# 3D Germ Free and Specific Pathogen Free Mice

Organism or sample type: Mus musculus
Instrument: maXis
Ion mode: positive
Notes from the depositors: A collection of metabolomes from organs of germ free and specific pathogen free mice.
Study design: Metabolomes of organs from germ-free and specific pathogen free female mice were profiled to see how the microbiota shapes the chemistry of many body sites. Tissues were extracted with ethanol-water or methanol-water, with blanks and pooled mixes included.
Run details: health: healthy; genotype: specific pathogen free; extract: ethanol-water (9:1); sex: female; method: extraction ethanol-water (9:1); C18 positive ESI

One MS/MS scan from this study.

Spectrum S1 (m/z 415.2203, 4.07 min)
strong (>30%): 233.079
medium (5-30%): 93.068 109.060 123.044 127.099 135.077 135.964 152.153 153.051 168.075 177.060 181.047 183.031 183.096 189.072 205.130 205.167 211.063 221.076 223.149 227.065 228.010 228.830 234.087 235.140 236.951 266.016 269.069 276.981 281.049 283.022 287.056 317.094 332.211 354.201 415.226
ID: Best ion formula, uncertain: C23H31N2O5+. A better scan would help confirm this.
